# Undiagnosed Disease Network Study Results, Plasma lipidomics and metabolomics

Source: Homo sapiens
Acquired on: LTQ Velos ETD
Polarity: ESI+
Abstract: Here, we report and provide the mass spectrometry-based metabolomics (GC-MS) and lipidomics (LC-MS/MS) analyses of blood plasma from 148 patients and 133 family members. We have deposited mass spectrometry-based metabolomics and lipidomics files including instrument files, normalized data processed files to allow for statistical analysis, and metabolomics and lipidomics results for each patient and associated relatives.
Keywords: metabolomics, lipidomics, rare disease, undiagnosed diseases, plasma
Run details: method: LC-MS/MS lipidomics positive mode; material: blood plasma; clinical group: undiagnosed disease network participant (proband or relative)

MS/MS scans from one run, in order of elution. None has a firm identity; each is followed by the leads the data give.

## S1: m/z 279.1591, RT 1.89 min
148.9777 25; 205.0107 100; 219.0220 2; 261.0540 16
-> Best ion formula, uncertain: C16H23O4+. A better scan would help confirm this. Much of the strong signal is not assigned to this ion.

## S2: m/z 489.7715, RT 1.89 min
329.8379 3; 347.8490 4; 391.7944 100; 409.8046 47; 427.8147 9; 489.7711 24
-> Likely inorganic or metal-containing ion. Estimated probability 0.80.

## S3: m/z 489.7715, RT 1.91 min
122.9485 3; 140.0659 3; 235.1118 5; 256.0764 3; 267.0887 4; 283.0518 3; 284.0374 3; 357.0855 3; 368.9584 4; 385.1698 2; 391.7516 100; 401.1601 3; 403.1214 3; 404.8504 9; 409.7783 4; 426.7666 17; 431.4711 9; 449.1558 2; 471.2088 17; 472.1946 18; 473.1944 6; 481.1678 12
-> Likely inorganic or metal-containing ion. A better scan would help confirm this. Estimated probability 0.78.

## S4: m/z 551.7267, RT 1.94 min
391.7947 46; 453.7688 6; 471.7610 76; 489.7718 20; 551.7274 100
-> Likely inorganic or metal-containing ion. Estimated probability 0.80.

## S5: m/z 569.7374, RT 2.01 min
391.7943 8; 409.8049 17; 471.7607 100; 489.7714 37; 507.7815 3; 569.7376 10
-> Likely inorganic or metal-containing ion. Estimated probability 0.80.

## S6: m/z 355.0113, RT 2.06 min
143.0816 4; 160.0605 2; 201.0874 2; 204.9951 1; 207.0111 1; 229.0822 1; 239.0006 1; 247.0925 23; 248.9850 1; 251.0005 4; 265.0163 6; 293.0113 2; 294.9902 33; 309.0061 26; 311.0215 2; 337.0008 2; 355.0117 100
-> Neutral losses: CH2O2 to 309.0061, C2H4O2 to 294.9902. Low-mass fragments fit 143.0816 C6H11N2O2+. No confident formula. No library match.

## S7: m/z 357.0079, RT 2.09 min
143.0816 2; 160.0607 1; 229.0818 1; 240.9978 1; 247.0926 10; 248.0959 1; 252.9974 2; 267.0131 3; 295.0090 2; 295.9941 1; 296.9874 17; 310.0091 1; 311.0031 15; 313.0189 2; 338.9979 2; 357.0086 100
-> Neutral losses: CH2O2 to 311.0031, C2H4O2 to 296.9874. Low-mass fragments fit 143.0816 C6H11N2O2+. No confident formula. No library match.

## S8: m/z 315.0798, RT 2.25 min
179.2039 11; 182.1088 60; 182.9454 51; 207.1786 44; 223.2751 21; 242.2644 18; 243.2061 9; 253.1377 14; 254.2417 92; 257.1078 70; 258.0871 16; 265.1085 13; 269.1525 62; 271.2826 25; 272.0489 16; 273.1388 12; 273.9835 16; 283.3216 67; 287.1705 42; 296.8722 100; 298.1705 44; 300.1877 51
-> Best ion formula, uncertain: C10H16N2NaO8+. This ion alone may not settle the call. Much of the strong signal is not assigned to this ion.

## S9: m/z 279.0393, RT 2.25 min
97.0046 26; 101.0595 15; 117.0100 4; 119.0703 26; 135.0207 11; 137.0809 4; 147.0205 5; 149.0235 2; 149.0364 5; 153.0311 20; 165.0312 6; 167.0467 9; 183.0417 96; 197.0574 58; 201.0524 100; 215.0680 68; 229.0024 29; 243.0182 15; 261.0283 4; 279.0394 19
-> Neutral losses: 2 H2O to 243.0182. Low-mass fragments fit 119.0703 C5H11O3+, 101.0595 C5H9O2+. Tentative formulas, best first: C6H17O8P2+ 0.28. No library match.

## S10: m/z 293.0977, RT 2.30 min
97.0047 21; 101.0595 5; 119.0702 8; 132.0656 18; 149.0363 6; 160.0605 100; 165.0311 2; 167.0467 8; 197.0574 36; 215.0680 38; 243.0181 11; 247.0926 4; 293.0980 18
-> [M+H]+ of C10H16N2O8, probably EDTA, O=C(O)CN(CCN(CC(=O)O)CC(=O)O)CC(=O)O. Likely class: Carboxylic acids and derivatives. A better scan would help confirm this. Estimated probability 0.88.
Peak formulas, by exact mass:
101.0595 C5H9O2+ loss of C5H8N2O6
119.0702 C5H11O3+ loss of C5H6N2O5
132.0656 C5H10NO3+ loss of C5H7NO5
160.0605 C6H10NO4+ (piece *CCN(CC(=O)O)CC(=O)O)
247.0926 C9H15N2O6+ loss of CH2O2
293.0980 C10H17N2O8+ precursor
Structure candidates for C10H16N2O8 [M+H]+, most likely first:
EDTA, O=C(O)CN(CCN(CC(=O)O)CC(=O)O)CC(=O)O 0.88
none of these 0.12

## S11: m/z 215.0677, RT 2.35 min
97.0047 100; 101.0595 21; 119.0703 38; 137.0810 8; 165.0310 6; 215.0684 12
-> Best ion formula, uncertain: C6H16O6P+. Likely class: Organic phosphonic acids and derivatives. Estimated probability 0.68.
Peak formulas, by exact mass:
97.0047 CH6O3P+ loss of C5H10O3
101.0595 C5H9O2+ loss of CH7O4P
119.0703 C5H11O3+ loss of CH5O3P
165.0310 C5H10O4P+ loss of CH6O2
215.0684 C6H16O6P+ precursor

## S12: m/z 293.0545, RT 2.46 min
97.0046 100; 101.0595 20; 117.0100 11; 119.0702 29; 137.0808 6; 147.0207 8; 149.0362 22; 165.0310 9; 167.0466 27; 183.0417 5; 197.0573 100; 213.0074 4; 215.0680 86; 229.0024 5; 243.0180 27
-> Likely inorganic or metal-containing ion. A better scan would help confirm this. Estimated probability 0.78.

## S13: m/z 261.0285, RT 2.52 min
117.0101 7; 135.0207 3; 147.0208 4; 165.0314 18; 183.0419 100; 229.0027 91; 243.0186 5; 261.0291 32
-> Likely metal adduct ion. Estimated probability 0.72.

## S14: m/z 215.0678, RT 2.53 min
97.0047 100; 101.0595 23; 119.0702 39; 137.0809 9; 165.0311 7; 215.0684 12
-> Best ion formula, uncertain: C6H16O6P+. Likely class: Organic phosphonic acids and derivatives. Estimated probability 0.68.
Peak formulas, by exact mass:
97.0047 CH6O3P+ loss of C5H10O3
101.0595 C5H9O2+ loss of CH7O4P
119.0702 C5H11O3+ loss of CH5O3P
165.0311 C5H10O4P+ loss of CH6O2
215.0684 C6H16O6P+ precursor

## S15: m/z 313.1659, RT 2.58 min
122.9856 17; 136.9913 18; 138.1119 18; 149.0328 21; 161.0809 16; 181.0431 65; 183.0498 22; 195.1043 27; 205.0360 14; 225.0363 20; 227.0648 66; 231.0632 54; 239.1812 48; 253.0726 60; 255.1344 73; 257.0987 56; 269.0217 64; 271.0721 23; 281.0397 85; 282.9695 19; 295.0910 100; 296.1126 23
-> Low-mass fragments fit 161.0809 C7H13O4+. No confident formula. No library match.

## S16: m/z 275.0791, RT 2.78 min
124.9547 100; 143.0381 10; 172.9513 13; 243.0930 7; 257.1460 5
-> The ion is C15H12N2NaO2+. This ion alone may not settle the call. Much of the strong signal is not assigned to this ion.

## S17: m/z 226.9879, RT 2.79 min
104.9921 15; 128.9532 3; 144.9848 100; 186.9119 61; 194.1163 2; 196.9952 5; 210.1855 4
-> Reads as salt cluster ion (C4H7O5Na4+). A better scan would help confirm this. Estimated probability 0.95.

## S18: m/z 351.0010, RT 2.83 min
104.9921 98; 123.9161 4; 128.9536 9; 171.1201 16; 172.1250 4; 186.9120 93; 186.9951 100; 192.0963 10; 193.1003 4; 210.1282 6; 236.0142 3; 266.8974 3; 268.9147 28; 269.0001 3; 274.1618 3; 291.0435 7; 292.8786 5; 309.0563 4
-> Reads as salt cluster ion (C8H12O8Na5+). Estimated probability 0.97.

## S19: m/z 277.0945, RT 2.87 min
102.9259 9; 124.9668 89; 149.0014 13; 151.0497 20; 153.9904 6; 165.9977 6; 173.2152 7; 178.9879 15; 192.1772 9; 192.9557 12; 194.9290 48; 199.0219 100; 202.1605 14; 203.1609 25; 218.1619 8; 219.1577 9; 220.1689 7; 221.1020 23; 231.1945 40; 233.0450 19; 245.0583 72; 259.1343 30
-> Best ion formula, uncertain: C15H14N2NaO2+. This ion alone may not settle the call. Much of the strong signal is not assigned to this ion.

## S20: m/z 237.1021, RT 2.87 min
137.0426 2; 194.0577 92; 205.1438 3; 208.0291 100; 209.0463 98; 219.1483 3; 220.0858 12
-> Best ion formula, uncertain: C15H13N2O+. This ion alone may not settle the call. Much of the strong signal is not assigned to this ion.

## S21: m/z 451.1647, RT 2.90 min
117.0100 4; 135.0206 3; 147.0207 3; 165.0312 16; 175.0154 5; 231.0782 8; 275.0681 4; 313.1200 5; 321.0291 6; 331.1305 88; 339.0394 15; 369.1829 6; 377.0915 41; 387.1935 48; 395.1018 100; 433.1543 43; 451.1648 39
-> Neutral losses: H2O to 433.1543, C4H8 to 395.1018. Tentative formulas, best first: C19H33O8P2+ 0.14. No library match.

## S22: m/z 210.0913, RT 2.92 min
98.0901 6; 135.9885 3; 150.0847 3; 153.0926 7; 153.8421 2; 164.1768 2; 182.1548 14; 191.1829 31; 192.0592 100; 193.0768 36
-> The ion is C14H12NO+. A better scan would help confirm this. Much of the strong signal is not assigned to this ion.
